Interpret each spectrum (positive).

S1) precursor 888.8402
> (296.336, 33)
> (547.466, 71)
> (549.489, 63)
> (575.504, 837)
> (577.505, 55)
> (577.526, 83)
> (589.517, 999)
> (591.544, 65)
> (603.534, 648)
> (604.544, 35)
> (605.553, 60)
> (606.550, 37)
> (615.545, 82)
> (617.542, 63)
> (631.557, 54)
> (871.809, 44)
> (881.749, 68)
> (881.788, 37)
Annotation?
C57H110NO5+; most likely C57H106O5 as [M+NH4]+. No structure assigned. Likely class: Glycerolipids. RT = 670 s.
Assigned peaks: 549.489 C35H65O4+; 575.504 C37H67O4+; 589.517 C38H69O4+; 603.534 C39H71O4+; 605.553 C39H73O4+; 871.809 C57H107O5+ (NH3 lost)

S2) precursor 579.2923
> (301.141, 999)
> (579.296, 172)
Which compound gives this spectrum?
Ion formula probably C32H44NaO8+. A better scan would help confirm this. RT = 664 s.
Assigned peaks: 301.141 C16H22NaO4+; 579.296 precursor

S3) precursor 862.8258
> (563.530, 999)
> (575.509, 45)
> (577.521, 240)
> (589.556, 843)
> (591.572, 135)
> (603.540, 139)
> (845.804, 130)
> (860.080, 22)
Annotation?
Ion formula probably C55H108NO5+. Another ion of the same compound would help confirm this. RT = 658 s.
Assigned peaks: 577.521 C37H69O4+; 589.556 C39H73O3+; 591.572 C39H75O3+

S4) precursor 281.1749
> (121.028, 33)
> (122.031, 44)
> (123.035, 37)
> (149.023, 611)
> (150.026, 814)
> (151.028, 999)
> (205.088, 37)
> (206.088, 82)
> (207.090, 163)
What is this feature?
Ion formula probably C16H25O4+. This spectrum alone may not be enough to confirm it. Much of the strong signal is not assigned to this ion. RT = 667 s

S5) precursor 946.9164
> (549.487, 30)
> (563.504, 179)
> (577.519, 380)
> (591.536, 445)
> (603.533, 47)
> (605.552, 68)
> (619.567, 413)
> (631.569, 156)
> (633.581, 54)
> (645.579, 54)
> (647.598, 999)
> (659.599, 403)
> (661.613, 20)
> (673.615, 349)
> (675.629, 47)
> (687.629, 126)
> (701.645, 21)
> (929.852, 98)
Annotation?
Ion formula probably C61H120NO5+. RT = 664 s.
Assigned peaks: 563.504 C36H67O4+; 577.519 C37H69O4+; 591.536 C38H71O4+; 605.552 C39H73O4+; 619.567 C40H75O4+; 633.581 C41H77O4+; 647.598 C42H79O4+; 675.629 C44H83O4+

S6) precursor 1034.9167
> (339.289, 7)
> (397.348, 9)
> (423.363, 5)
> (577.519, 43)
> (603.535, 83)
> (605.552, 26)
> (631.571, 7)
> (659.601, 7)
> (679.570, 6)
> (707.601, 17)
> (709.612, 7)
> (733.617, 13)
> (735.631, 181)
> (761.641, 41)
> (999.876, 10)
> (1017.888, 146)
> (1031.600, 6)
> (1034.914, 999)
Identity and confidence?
C67H120NO6+; most likely C67H116O6 as [M+NH4]+. No structure assigned. RT = 661 s.
Assigned peaks: 397.348 C28H45O+; 577.519 C37H69O4+; 603.535 C39H71O4+; 605.552 C39H73O4+; 707.601 C47H79O4+; 733.617 C49H81O4+; 735.631 C49H83O4+; 761.641 C51H85O4+; 999.876 C67H115O5+ (H2O + NH3 lost); 1017.888 C67H117O6+ (NH3 lost); 1034.914 precursor

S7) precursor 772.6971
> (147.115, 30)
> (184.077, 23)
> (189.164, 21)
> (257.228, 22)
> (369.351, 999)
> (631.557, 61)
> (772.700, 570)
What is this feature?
Likely the lipid CE 26:5 (C53H86O2, [M+NH4]+). RT = 673 s.
Assigned peaks: 369.351 C27H45+; 772.700 precursor

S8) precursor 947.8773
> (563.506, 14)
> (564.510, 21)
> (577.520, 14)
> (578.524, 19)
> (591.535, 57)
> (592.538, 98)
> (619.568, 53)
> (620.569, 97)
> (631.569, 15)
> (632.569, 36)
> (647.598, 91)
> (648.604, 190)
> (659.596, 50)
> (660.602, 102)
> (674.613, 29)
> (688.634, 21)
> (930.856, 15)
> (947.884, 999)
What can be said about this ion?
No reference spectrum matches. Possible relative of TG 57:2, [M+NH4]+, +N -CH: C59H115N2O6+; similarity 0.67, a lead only. No formula scored well. RT = 663 s

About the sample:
Source: Homo sapiens
This injection: medium: delipidated serum DMEM; material: HuH-7_Lok liver cell line cells; genotype: PNPLA3 wild type overexpression; strain: HuH-7_Lok; dose: 200 µM oleate for 24 h; treatment: BSA-oleate
Dataset: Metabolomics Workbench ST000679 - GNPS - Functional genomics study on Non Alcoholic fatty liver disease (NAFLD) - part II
